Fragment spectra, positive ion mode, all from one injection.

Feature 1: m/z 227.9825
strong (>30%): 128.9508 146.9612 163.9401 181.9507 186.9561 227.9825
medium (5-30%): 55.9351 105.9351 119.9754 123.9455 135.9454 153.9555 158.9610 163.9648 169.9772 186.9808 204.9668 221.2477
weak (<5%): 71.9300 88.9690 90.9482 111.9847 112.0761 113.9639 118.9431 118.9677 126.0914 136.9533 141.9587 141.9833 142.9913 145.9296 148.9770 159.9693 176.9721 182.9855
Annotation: Likely inorganic or metal-containing ion. (p = 0.80). RT = 9.3 min

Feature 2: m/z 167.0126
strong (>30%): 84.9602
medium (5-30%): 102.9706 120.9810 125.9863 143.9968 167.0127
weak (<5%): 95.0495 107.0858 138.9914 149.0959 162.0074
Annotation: Likely inorganic or metal-containing ion. (p = 0.80). RT = 9.2 min

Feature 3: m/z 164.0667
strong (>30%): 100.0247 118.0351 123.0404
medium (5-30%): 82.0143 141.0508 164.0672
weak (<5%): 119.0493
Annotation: Probably not a sample metabolite as such: magnesium adduct ion, MgC6H10N3O+. (p = 0.56). RT = 9.0 min

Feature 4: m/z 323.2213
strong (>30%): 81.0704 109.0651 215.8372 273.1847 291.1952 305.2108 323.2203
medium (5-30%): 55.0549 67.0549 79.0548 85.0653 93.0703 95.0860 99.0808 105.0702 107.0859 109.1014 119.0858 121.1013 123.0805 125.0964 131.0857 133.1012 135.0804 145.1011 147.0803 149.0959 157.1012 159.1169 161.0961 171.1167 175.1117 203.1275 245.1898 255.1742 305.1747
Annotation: Precursor loses H2O to 305.2108, CH4O to 291.1952. Low-mass fragments fit 161.0961 C11H13O+, 159.1169 C12H15+, 147.0803 C10H11O+, 145.1011 C11H13+, 135.0804 C9H11O+, 133.1012 C10H13+, 131.0857 C10H11+, 125.0964 C8H13O+, 123.0805 C8H11O+, 121.1013 C9H13+, 119.0858 C9H11+, 109.1014 C8H13+, 109.0651 C7H9O+, 107.0859 C8H11+, 105.0702 C8H9+, 99.0808 C6H11O+, 95.0860 C7H11+, 93.0703 C7H9+, 85.0653 C5H9O+, 81.0704 C6H9+, 79.0548 C6H7+. RT = 9.0 min

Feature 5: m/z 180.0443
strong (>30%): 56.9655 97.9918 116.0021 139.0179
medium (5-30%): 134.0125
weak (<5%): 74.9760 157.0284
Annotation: Probably not a sample metabolite as such: calcium adduct ion, CaC6H10N3O+. (p = 0.94). RT = 8.9 min

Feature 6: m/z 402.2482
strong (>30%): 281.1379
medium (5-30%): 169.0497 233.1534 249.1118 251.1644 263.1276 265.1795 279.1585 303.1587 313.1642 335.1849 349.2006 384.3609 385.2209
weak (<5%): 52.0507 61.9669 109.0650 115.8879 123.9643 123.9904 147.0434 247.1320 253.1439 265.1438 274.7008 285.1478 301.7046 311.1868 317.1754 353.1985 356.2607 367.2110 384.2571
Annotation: C20H36NO7+; most likely C20H32O7 as [M+NH4]+. No structure assigned. Some main peaks are unassigned, so the spectrum may be mixed. RT = 9.2 min

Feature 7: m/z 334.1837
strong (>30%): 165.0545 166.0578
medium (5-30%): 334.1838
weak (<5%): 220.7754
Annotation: [M+H]+ of C18H24N2O4; a weak lead is Isoxaben, CCC(C)(CC)c1cc(NC(=O)c2c(OC)cccc2OC)on1 or something close to it. The selected precursor is its M+1 isotope peak. (p = 0.56). RT = 9.2 min

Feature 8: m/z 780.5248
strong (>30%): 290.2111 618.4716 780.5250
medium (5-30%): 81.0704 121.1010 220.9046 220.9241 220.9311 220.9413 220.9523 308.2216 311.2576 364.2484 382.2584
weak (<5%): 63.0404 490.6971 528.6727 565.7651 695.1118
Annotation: Low-mass fragments fit 121.1010 C9H13+, 81.0704 C6H9+. RT = 9.1 min

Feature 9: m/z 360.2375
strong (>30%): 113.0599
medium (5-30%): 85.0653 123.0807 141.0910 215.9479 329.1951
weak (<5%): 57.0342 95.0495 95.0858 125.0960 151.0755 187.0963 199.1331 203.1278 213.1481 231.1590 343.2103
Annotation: C18H34NO6+; most likely C18H30O6 as [M+NH4]+. No structure assigned. (p = 0.83). RT = 9.1 min.
Assigned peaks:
m/z 85.0653 C5H9O+
m/z 113.0599 C6H9O2+
m/z 123.0807 C8H11O+
m/z 141.0910 C8H13O2+
m/z 213.1481 C12H21O3+ loss of C6H13NO3

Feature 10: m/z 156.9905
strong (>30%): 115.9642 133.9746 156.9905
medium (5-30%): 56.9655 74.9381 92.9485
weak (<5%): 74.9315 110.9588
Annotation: Likely inorganic or metal-containing ion. (p = 0.80). RT = 9.1 min

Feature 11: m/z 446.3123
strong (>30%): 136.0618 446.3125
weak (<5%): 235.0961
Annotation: Best ion formula, uncertain: C24H40N5O3+. (p = 0.52). RT = 9.0 min.
Assigned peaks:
m/z 136.0618 C5H6N5+
m/z 446.3125 C24H40N5O3+ precursor
Candidates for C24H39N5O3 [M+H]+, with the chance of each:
0.11 COC(=O)CCCCCCCCCCCCCCCCC(=O)Nc1ncnc2nc[nH]c12 (in silico)
0.89 not listed

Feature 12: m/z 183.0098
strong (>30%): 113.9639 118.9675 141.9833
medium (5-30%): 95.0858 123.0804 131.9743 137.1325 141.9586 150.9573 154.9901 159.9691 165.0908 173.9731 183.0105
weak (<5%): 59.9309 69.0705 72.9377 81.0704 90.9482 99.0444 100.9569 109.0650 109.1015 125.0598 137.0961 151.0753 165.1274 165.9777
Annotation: Likely inorganic or metal-containing ion. (p = 0.80). RT = 8.9 min

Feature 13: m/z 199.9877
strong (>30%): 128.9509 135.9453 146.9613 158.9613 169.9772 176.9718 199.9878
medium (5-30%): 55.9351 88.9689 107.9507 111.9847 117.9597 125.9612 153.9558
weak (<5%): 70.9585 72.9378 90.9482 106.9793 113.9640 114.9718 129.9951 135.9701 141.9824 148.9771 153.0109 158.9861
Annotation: Likely inorganic or metal-containing ion. (p = 0.80). RT = 9.0 min

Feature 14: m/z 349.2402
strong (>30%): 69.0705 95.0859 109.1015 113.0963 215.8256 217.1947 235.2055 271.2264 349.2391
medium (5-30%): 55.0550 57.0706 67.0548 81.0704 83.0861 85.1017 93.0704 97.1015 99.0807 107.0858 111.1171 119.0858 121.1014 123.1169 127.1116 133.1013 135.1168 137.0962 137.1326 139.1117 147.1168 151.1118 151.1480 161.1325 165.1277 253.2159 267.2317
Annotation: Low-mass fragments fit 161.1325 C12H17+, 151.1480 C11H19+, 147.1168 C11H15+, 139.1117 C9H15O+, 137.1326 C10H17+, 137.0962 C9H13O+, 135.1168 C10H15+, 133.1013 C10H13+, 127.1116 C8H15O+, 123.1169 C9H15+, 121.1014 C9H13+, 119.0858 C9H11+, 113.0963 C7H13O+, 111.1171 C8H15+, 109.1015 C8H13+, 107.0858 C8H11+, 99.0807 C6H11O+, 97.1015 C7H13+, 95.0859 C7H11+, 93.0704 C7H9+, 85.1017 C6H13+, 83.0861 C6H11+, 81.0704 C6H9+. RT = 9.2 min

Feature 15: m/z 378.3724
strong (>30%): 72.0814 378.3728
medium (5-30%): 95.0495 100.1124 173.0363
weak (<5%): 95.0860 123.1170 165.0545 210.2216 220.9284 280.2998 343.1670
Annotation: C25H48NO+; most likely C25H47NO as [M+H]+. No structure assigned. (p = 0.71). RT = 9.2 min.
Assigned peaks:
m/z 72.0814 C4H10N+
m/z 95.0495 C6H7O+
m/z 100.1124 C6H14N+
m/z 378.3728 C25H48NO+ precursor

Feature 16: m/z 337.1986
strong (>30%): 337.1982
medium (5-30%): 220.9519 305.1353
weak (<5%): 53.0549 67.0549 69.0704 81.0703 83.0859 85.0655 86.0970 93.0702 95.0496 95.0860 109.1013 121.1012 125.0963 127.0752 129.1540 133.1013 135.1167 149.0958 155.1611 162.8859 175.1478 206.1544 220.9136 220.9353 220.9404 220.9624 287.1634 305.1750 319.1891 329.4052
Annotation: Precursor loses H2O to 319.1891. Low-mass fragments fit 135.1167 C10H15+, 133.1013 C10H13+, 127.0752 C7H11O2+, 125.0963 C8H13O+, 121.1012 C9H13+, 109.1013 C8H13+, 95.0860 C7H11+, 95.0496 C6H7O+, 93.0702 C7H9+, 86.0970 C5H12N+, 83.0859 C6H11+, 81.0703 C6H9+, 69.0704 C5H9+. RT = 9.0 min

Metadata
Source given for the study: environmental samples
Preparation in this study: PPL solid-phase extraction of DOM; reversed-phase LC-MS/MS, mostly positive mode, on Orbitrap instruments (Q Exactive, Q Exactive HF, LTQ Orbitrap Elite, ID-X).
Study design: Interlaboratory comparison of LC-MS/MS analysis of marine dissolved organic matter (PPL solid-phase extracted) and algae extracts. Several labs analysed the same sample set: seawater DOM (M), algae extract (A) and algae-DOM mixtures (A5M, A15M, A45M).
Extract: PPL solid-phase extraction
Method: laboratory 8
Material: algae extract
Data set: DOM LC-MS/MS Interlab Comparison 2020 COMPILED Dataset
